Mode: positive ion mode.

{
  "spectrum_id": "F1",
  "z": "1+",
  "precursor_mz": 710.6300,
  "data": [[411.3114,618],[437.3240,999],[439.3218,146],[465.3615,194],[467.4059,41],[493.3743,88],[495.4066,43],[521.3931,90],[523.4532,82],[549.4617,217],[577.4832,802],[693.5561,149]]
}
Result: Best ion formula, uncertain: C43H84NO6+. A better scan would help confirm this. Much of the strong signal is not assigned to this ion. Elutes at 25.3 min.

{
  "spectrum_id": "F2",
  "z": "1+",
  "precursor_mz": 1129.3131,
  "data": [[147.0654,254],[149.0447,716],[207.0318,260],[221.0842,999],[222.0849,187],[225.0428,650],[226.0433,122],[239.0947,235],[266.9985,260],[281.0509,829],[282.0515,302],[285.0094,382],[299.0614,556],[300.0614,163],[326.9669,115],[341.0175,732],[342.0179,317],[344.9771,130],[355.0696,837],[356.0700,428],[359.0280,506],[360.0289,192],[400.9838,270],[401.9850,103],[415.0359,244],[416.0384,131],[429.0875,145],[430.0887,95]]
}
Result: By mass alone: 149.0447 C5H9O5+, 147.0654 C6H11O4+. Elutes at 25.4 min.

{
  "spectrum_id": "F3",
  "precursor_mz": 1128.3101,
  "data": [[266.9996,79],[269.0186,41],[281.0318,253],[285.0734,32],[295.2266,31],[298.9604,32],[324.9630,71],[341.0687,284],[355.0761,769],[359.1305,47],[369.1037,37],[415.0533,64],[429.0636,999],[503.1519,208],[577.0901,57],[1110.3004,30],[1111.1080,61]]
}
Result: Likely siloxane background ion. A better scan would help confirm this. Estimated probability 0.93. Elutes at 25.5 min.

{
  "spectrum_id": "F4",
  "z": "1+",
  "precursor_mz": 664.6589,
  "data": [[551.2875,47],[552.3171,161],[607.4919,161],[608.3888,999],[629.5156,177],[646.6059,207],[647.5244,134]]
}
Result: Best ion formula, uncertain: C43H86NO3+. A better scan would help confirm this. Much of the strong signal is not assigned to this ion. Elutes at 25.7 min.

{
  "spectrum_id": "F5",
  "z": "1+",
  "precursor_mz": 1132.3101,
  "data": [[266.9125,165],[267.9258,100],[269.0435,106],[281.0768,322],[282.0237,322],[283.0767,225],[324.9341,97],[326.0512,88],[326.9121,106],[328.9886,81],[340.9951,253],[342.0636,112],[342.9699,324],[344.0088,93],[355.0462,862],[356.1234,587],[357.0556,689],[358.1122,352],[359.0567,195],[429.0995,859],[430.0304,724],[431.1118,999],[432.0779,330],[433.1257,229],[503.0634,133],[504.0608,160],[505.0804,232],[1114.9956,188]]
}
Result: Likely siloxane background ion. A better scan would help confirm this. Estimated probability 0.93. Elutes at 25.4 min.

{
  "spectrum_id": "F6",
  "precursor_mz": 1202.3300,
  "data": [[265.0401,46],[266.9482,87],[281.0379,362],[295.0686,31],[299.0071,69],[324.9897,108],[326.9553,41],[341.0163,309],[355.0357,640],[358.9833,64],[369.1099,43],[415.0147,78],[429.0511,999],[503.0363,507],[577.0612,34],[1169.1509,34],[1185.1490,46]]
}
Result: Likely siloxane background ion. A better scan would help confirm this. Estimated probability 0.93. Elutes at 25.7 min.

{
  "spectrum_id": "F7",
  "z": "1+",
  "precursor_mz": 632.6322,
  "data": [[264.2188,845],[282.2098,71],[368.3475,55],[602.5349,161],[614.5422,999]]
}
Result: The ion is C42H82NO2+. A better scan would help confirm this. Much of the strong signal is not assigned to this ion. Elutes at 25.4 min.

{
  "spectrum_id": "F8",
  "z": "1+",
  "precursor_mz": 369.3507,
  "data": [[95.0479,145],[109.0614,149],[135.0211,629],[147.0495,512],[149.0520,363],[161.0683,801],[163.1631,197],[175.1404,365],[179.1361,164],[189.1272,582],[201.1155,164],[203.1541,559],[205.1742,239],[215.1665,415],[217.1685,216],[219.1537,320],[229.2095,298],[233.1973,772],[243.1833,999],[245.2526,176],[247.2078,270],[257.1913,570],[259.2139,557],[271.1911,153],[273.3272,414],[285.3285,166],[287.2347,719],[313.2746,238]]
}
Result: The ion is C27H45+. A better scan would help confirm this. Much of the strong signal is not assigned to this ion. Elutes at 25.7 min.

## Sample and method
Instrument: LTQ Velos ETD
Study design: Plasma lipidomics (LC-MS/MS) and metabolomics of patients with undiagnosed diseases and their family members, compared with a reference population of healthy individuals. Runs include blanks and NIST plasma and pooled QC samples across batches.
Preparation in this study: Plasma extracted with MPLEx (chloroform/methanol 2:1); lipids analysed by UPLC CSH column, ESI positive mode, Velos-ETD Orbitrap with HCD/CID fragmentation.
Run type: pooled QC
Method: LC-MS/MS lipidomics, positive mode
Study: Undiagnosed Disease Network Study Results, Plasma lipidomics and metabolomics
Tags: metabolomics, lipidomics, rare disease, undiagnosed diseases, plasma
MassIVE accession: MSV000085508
